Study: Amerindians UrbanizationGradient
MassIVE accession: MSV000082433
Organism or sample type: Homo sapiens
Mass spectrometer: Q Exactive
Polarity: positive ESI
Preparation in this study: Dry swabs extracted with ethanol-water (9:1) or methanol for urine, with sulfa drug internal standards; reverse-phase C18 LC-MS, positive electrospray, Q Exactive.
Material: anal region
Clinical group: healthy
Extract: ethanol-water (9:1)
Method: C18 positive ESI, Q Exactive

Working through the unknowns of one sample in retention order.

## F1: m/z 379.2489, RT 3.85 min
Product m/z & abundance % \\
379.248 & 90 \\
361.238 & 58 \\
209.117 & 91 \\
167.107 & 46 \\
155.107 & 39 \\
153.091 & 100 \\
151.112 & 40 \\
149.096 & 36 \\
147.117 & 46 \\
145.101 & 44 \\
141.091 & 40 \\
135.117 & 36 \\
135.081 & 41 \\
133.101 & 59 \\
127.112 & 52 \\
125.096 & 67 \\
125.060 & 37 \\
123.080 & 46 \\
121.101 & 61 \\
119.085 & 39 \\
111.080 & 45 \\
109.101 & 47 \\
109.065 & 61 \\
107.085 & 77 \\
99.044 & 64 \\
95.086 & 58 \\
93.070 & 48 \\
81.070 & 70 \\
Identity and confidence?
Likely formula C22H34O5 ([M+H]+, ion C22H35O5+). (p = 0.75).
Annotated peaks: m/z 81.070 C6H9+ | m/z 93.070 C7H9+ | m/z 95.086 C7H11+ | m/z 99.044 C5H7O2+ | m/z 107.085 C8H11+ | m/z 109.065 C7H9O+ | m/z 109.101 C8H13+ | m/z 111.080 C7H11O+ | m/z 119.085 C9H11+ | m/z 125.060 C7H9O2+ | m/z 127.112 C8H15O+ | m/z 135.081 C9H11O+ | m/z 135.117 C10H15+ | m/z 141.091 C8H13O2+ | m/z 145.101 C11H13+ | m/z 147.117 C11H15+ | m/z 149.096 C10H13O+ | m/z 151.112 C10H15O+ | m/z 153.091 C9H13O2+ | m/z 155.107 C9H15O2+ | m/z 167.107 C10H15O2+ | m/z 209.117 C12H17O3+ | m/z 361.238 C22H33O4+ | m/z 379.248 precursor

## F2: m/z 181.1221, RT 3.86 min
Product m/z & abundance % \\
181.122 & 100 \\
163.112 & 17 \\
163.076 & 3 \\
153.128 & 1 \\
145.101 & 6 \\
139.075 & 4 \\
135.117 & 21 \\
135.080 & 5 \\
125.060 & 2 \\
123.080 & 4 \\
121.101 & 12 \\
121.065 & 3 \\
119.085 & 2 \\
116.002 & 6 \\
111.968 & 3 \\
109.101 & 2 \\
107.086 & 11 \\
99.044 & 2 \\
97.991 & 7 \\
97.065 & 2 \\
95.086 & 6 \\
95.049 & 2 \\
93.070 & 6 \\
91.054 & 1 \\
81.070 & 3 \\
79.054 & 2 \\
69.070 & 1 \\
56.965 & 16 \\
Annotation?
Likely Dihydroactinidiolide, CC1(C)CCCC2(C)OC(=O)C=C12 (C11H16O2, [M+H]+). Likely class: Benzofurans. (p = 0.80).
Annotated peaks: m/z 69.070 C5H9+ | m/z 79.054 C6H7+ | m/z 81.070 C6H9+ | m/z 91.054 C7H7+ | m/z 93.070 C7H9+ | m/z 95.049 C6H7O+ | m/z 95.086 C7H11+ | m/z 97.065 C6H9O+ | m/z 99.044 C5H7O2+ | m/z 107.086 C8H11+ | m/z 109.101 C8H13+ | m/z 119.085 C9H11+ | m/z 121.065 C8H9O+ | m/z 125.060 C7H9O2+ | m/z 135.080 C9H11O+ | m/z 135.117 C10H15+ | m/z 139.075 C8H11O2+ | m/z 145.101 C11H13+ | m/z 153.128 C10H17O+ | m/z 163.112 C11H15O+ | m/z 181.122 precursor
Possible structures for C11H16O2 [M+H]+ (probability): 80% Dihydroactinidiolide, CC1(C)CCCC2(C)OC(=O)C=C12 | 20% something else

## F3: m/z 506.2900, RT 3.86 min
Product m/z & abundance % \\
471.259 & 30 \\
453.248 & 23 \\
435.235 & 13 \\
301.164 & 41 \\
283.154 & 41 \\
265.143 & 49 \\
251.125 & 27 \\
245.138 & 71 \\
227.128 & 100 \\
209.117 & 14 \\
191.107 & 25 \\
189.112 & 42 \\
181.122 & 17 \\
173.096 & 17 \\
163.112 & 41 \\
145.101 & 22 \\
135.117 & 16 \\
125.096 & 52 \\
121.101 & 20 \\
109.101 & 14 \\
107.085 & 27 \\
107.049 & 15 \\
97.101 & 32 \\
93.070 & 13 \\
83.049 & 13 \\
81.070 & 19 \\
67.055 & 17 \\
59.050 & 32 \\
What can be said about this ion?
Fragments with one fitting formula: 163.112 C11H15O+, 145.101 C11H13+, 135.117 C10H15+, 109.101 C8H13+, 107.085 C8H11+, 97.101 C7H13+, 93.070 C7H9+, 83.049 C5H7O+, 81.070 C6H9+, 67.055 C5H7+, 59.050 C3H7O+.

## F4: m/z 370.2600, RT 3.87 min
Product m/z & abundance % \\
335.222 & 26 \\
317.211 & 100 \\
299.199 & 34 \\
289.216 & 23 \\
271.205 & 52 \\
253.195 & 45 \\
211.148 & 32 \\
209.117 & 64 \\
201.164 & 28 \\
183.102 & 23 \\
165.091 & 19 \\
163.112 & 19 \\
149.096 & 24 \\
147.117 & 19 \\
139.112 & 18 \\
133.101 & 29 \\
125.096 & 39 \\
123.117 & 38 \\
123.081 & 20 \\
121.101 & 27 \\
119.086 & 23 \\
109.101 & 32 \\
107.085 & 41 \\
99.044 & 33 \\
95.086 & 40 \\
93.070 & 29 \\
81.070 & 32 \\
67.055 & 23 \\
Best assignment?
Best ion formula, uncertain: C20H36NO5+. (p = 0.59).
Annotated peaks: m/z 67.055 C5H7+ | m/z 81.070 C6H9+ | m/z 93.070 C7H9+ | m/z 95.086 C7H11+ | m/z 99.044 C5H7O2+ | m/z 107.085 C8H11+ | m/z 109.101 C8H13+ | m/z 119.086 C9H11+ | m/z 123.117 C9H15+ | m/z 139.112 C9H15O+ | m/z 147.117 C11H15+ | m/z 149.096 C10H13O+ | m/z 163.112 C11H15O+ | m/z 165.091 C10H13O2+ | m/z 183.102 C10H15O3+ | m/z 201.164 C15H21+ | m/z 209.117 C12H17O3+ | m/z 253.195 C19H25+ | m/z 271.205 C19H27O+ | m/z 289.216 C19H29O2+ | m/z 299.199 C20H27O2+ | m/z 317.211 C20H29O3+ | m/z 335.222 C20H31O4+

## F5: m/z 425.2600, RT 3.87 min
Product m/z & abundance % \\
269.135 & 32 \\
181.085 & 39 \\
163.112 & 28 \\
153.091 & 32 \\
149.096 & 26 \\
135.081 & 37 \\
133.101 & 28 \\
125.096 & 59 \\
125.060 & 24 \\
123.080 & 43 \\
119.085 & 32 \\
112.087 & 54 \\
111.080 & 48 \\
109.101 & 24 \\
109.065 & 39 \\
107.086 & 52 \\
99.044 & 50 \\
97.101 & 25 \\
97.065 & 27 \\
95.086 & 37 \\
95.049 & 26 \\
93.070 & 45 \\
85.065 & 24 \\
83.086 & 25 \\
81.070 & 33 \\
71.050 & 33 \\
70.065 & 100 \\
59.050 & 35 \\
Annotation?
Fragments with one fitting formula: 163.112 C11H15O+, 149.096 C10H13O+, 135.081 C9H11O+, 125.060 C7H9O2+, 119.085 C9H11+, 112.087 C5H10N3+, 111.080 C7H11O+, 109.101 C8H13+, 107.086 C8H11+, 99.044 C5H7O2+, 97.101 C7H13+, 95.086 C7H11+, 93.070 C7H9+, 83.086 C6H11+, 81.070 C6H9+, 71.050 C4H7O+, 70.065 C4H8N+, 59.050 C3H7O+. Commonly read as 70.065 (proline immonium), though other structures fit.

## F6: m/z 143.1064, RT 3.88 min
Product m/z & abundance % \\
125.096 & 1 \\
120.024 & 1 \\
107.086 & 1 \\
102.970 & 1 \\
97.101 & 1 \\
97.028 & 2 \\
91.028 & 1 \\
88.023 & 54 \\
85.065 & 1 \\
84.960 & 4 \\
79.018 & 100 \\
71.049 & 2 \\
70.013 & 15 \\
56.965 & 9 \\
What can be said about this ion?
Ion formula C8H15O2+; adduct and structure open. Another ion of the same compound would help confirm this. Some main peaks are unassigned, so the spectrum may be mixed.

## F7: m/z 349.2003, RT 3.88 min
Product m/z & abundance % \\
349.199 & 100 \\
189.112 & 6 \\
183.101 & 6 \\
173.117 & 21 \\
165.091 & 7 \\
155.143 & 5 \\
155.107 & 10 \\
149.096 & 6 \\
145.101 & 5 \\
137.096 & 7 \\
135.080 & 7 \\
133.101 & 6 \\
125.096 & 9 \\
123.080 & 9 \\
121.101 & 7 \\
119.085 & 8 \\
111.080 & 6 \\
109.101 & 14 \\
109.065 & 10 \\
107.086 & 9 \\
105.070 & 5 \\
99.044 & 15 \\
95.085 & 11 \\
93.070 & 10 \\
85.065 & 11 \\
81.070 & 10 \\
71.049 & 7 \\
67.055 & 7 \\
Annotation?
Ion formula C20H29O5+; adduct and structure open. A better scan would help confirm this. (p = 0.97).
Annotated peaks: m/z 67.055 C5H7+ | m/z 71.049 C4H7O+ | m/z 81.070 C6H9+ | m/z 85.065 C5H9O+ | m/z 93.070 C7H9+ | m/z 95.085 C7H11+ | m/z 99.044 C5H7O2+ | m/z 105.070 C8H9+ | m/z 107.086 C8H11+ | m/z 109.065 C7H9O+ | m/z 109.101 C8H13+ | m/z 111.080 C7H11O+ | m/z 119.085 C9H11+ | m/z 135.080 C9H11O+ | m/z 137.096 C9H13O+ | m/z 145.101 C11H13+ | m/z 149.096 C10H13O+ | m/z 155.107 C9H15O2+ | m/z 155.143 C10H19O+ | m/z 165.091 C10H13O2+ | m/z 173.117 C9H17O3+ | m/z 183.101 C10H15O3+ | m/z 189.112 C9H17O4+ | m/z 349.199 precursor

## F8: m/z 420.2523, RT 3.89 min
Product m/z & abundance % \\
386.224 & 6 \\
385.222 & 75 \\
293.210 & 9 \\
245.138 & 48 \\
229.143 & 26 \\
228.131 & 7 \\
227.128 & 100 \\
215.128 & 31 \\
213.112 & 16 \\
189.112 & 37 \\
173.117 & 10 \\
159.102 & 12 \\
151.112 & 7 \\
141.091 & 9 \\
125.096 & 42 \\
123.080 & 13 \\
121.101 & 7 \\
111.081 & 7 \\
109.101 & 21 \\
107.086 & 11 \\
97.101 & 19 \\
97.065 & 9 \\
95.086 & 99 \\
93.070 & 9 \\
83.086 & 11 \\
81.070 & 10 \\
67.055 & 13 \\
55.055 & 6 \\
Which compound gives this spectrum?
Fragments with one fitting formula: 159.102 C8H15O3+, 141.091 C8H13O2+, 111.081 C7H11O+, 109.101 C8H13+, 107.086 C8H11+, 97.101 C7H13+, 95.086 C7H11+, 93.070 C7H9+, 83.086 C6H11+, 81.070 C6H9+, 67.055 C5H7+, 55.055 C4H7+.

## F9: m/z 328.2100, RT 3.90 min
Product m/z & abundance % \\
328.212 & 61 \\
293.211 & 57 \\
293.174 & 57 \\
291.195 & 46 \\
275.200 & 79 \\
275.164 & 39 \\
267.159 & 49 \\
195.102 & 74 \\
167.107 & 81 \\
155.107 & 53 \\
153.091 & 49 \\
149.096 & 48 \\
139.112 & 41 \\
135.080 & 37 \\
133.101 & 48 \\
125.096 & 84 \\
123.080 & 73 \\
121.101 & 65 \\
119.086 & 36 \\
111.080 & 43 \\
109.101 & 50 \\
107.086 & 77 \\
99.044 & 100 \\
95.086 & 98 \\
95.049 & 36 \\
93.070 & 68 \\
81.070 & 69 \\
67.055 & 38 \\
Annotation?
Best ion formula, uncertain: C17H30NO5+. Another ion of the same compound would help confirm this. (p = 0.63).
Annotated peaks: m/z 67.055 C5H7+ | m/z 81.070 C6H9+ | m/z 93.070 C7H9+ | m/z 95.049 C6H7O+ | m/z 95.086 C7H11+ | m/z 99.044 C5H7O2+ | m/z 107.086 C8H11+ | m/z 109.101 C8H13+ | m/z 111.080 C7H11O+ | m/z 119.086 C9H11+ | m/z 135.080 C9H11O+ | m/z 139.112 C9H15O+ | m/z 149.096 C10H13O+ | m/z 153.091 C9H13O2+ | m/z 155.107 C9H15O2+ | m/z 167.107 C10H15O2+ | m/z 195.102 C11H15O3+ | m/z 267.159 C15H23O4+ | m/z 275.164 C17H23O3+ | m/z 293.174 C17H25O4+ | m/z 328.212 precursor

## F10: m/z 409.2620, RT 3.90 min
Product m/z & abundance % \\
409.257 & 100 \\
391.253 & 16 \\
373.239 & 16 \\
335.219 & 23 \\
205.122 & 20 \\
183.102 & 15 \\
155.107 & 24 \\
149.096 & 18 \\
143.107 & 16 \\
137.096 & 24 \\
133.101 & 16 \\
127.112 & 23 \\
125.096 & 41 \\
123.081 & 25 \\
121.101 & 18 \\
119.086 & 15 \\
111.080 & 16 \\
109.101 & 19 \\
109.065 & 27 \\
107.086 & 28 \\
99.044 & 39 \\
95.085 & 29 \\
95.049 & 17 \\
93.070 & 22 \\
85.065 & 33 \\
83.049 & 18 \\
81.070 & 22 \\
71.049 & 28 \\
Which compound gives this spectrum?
Best ion formula, uncertain: C19H38NO8+. What was isolated is the M+1 isotope of that ion. (p = 0.53)

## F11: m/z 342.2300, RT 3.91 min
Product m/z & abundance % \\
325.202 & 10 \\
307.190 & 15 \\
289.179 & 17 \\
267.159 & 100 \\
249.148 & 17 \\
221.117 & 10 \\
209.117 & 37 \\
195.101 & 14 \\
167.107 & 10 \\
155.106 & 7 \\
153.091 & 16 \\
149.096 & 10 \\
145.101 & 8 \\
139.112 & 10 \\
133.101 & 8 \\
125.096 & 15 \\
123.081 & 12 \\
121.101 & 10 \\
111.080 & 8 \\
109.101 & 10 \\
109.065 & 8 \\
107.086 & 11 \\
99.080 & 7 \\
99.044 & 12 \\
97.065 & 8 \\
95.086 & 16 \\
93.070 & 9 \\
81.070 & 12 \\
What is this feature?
Fragments with one fitting formula: 139.112 C9H15O+, 109.101 C8H13+, 109.065 C7H9O+, 107.086 C8H11+, 99.080 C6H11O+, 99.044 C5H7O2+, 95.086 C7H11+, 93.070 C7H9+, 81.070 C6H9+.

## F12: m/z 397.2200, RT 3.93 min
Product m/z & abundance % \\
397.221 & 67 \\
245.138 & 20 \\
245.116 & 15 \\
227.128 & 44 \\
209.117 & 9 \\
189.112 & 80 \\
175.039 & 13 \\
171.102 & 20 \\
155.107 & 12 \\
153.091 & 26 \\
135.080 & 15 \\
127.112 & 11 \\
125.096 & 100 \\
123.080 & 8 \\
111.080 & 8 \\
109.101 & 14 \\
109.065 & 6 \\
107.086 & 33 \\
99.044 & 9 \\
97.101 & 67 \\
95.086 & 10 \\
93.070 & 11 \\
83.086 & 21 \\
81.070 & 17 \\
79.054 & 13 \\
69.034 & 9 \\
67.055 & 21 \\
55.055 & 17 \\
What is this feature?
Best ion formula, uncertain: C19H34NaO7+. Another ion of the same compound would help confirm this. (p = 0.73).
Annotated peaks: m/z 55.055 C4H7+ | m/z 67.055 C5H7+ | m/z 69.034 C4H5O+ | m/z 79.054 C6H7+ | m/z 81.070 C6H9+ | m/z 83.086 C6H11+ | m/z 93.070 C7H9+ | m/z 95.086 C7H11+ | m/z 97.101 C7H13+ | m/z 99.044 C5H7O2+ | m/z 107.086 C8H11+ | m/z 109.065 C7H9O+ | m/z 109.101 C8H13+ | m/z 111.080 C7H11O+ | m/z 127.112 C8H15O+ | m/z 135.080 C9H11O+ | m/z 153.091 C9H13O2+ | m/z 155.107 C9H15O2+ | m/z 171.102 C9H15O3+ | m/z 175.039 C10H7O3+ | m/z 189.112 C9H17O4+ | m/z 209.117 C12H17O3+ | m/z 227.128 C12H19O4+ | m/z 245.138 C12H21O5+ | m/z 397.221 precursor

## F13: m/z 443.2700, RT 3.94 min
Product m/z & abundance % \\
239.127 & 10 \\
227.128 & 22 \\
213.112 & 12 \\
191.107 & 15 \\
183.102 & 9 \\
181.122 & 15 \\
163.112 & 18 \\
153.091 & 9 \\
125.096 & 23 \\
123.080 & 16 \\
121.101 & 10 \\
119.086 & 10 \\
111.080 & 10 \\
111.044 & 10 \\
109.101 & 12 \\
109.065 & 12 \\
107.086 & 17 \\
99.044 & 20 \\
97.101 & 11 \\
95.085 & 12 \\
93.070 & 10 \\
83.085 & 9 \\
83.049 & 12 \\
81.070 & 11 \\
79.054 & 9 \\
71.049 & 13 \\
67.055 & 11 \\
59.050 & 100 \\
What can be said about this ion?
Fragments with one fitting formula: 163.112 C11H15O+, 119.086 C9H11+, 109.101 C8H13+, 109.065 C7H9O+, 107.086 C8H11+, 99.044 C5H7O2+, 97.101 C7H13+, 95.085 C7H11+, 93.070 C7H9+, 83.085 C6H11+, 83.049 C5H7O+, 81.070 C6H9+, 79.054 C6H7+, 71.049 C4H7O+, 67.055 C5H7+, 59.050 C3H7O+.

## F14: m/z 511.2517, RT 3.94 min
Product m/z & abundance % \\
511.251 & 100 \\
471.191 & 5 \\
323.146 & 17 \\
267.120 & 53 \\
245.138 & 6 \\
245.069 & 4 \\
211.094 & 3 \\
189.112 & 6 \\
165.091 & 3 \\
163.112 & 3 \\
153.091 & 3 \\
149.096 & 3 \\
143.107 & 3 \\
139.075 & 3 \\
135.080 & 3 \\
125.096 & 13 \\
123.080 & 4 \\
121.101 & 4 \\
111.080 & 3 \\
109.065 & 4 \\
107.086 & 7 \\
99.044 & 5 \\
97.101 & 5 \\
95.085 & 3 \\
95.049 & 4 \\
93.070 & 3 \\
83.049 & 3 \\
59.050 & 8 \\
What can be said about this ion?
Best ion formula, uncertain: C24H40NaO10+. (p = 0.88).
Annotated peaks: m/z 59.050 C3H7O+ | m/z 83.049 C5H7O+ | m/z 93.070 C7H9+ | m/z 95.049 C6H7O+ | m/z 95.085 C7H11+ | m/z 97.101 C7H13+ | m/z 99.044 C5H7O2+ | m/z 107.086 C8H11+ | m/z 109.065 C7H9O+ | m/z 111.080 C7H11O+ | m/z 135.080 C9H11O+ | m/z 139.075 C8H11O2+ | m/z 143.107 C8H15O2+ | m/z 149.096 C10H13O+ | m/z 153.091 C9H13O2+ | m/z 163.112 C11H15O+ | m/z 165.091 C10H13O2+ | m/z 189.112 C9H17O4+ | m/z 211.094 C9H16NaO4+ | m/z 245.138 C12H21O5+ | m/z 267.120 C12H20NaO5+ | m/z 323.146 C15H24NaO6+ | m/z 511.251 precursor

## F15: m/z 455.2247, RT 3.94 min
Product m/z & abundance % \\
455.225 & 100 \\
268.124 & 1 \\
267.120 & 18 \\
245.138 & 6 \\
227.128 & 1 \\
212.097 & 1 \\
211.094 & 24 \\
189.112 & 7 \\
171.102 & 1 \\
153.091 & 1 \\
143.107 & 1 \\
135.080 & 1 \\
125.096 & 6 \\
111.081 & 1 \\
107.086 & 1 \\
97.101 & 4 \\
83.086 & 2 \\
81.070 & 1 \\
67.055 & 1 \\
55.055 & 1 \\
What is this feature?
Best ion formula, uncertain: C21H36NaO9+.
Annotated peaks: m/z 83.086 C6H11+ | m/z 97.101 C7H13+ | m/z 107.086 C8H11+ | m/z 171.102 C9H15O3+ | m/z 189.112 C9H17O4+ | m/z 211.094 C9H16NaO4+ | m/z 245.138 C12H21O5+ | m/z 267.120 C12H20NaO5+ | m/z 455.225 precursor

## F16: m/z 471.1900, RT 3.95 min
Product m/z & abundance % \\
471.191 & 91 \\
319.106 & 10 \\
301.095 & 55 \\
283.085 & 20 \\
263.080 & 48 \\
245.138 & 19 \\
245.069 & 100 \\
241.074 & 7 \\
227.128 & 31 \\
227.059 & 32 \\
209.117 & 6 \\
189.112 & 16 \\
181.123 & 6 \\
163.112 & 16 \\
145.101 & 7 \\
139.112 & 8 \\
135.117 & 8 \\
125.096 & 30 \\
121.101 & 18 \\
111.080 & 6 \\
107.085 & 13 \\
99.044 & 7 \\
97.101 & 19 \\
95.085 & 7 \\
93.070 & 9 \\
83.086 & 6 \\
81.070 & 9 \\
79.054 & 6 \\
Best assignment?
Fragments with one fitting formula: 145.101 C11H13+, 135.117 C10H15+, 107.085 C8H11+, 99.044 C5H7O2+, 97.101 C7H13+, 95.085 C7H11+, 93.070 C7H9+, 83.086 C6H11+, 81.070 C6H9+, 79.054 C6H7+.

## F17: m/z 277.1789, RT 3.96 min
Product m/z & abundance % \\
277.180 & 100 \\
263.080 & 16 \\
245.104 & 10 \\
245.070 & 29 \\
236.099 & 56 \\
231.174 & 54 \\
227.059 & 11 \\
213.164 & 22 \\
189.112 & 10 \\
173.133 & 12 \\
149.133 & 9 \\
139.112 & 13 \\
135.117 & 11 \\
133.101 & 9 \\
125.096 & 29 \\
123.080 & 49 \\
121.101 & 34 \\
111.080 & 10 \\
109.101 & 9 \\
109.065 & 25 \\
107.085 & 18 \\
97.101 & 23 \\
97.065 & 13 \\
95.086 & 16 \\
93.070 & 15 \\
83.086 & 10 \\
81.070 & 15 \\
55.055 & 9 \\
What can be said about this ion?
Ion formula C17H25O3+; adduct and structure open. (p = 1.00).
Annotated peaks: m/z 55.055 C4H7+ | m/z 81.070 C6H9+ | m/z 83.086 C6H11+ | m/z 93.070 C7H9+ | m/z 95.086 C7H11+ | m/z 97.065 C6H9O+ | m/z 97.101 C7H13+ | m/z 107.085 C8H11+ | m/z 109.065 C7H9O+ | m/z 109.101 C8H13+ | m/z 111.080 C7H11O+ | m/z 135.117 C10H15+ | m/z 139.112 C9H15O+ | m/z 149.133 C11H17+ | m/z 173.133 C13H17+ | m/z 213.164 C16H21+ | m/z 231.174 C16H23O+ | m/z 277.180 precursor
Possible structures for C17H24O3 [M+H]+ (probability): 44% 13-Keto-8(14)-Podocarpen-18-oic acid, CC1(C(=O)O)CCCC2(C)C3CCC(=O)C=C3CCC12 | 56% something else

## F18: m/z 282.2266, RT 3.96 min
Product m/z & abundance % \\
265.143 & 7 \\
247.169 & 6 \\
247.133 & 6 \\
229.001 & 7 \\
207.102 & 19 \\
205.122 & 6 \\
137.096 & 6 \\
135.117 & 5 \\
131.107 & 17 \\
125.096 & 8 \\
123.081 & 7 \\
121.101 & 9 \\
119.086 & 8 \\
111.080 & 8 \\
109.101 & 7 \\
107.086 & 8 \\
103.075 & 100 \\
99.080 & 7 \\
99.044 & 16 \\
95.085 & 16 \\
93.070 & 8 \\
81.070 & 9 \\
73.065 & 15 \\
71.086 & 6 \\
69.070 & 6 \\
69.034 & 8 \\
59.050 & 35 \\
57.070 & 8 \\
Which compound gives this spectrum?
Fragments with one fitting formula: 135.117 C10H15+, 109.101 C8H13+, 107.086 C8H11+, 95.085 C7H11+, 93.070 C7H9+, 81.070 C6H9+, 73.065 C4H9O+, 71.086 C5H11+, 69.070 C5H9+, 69.034 C4H5O+, 59.050 C3H7O+, 57.070 C4H9+.

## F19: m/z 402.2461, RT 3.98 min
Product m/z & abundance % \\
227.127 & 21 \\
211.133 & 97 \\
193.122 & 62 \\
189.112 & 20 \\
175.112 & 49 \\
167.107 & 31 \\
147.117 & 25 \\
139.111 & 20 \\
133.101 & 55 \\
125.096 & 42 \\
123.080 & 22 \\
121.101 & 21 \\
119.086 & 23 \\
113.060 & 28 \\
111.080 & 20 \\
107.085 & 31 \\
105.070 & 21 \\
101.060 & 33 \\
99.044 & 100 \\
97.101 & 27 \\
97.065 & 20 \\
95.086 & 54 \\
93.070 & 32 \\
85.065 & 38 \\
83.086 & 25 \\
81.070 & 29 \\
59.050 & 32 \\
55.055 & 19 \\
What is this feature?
Likely formula C20H32O7 ([M+NH4]+, ion C20H36NO7+). (p = 0.78).
Annotated peaks: m/z 55.055 C4H7+ | m/z 59.050 C3H7O+ | m/z 81.070 C6H9+ | m/z 83.086 C6H11+ | m/z 85.065 C5H9O+ | m/z 93.070 C7H9+ | m/z 95.086 C7H11+ | m/z 97.065 C6H9O+ | m/z 97.101 C7H13+ | m/z 99.044 C5H7O2+ | m/z 101.060 C5H9O2+ | m/z 105.070 C8H9+ | m/z 107.085 C8H11+ | m/z 111.080 C7H11O+ | m/z 113.060 C6H9O2+ | m/z 119.086 C9H11+ | m/z 139.111 C9H15O+ | m/z 147.117 C11H15+ | m/z 167.107 C10H15O2+ | m/z 175.112 C12H15O+ | m/z 189.112 C9H17O4+ | m/z 193.122 C12H17O2+ | m/z 211.133 C12H19O3+ | m/z 227.127 C12H19O4+
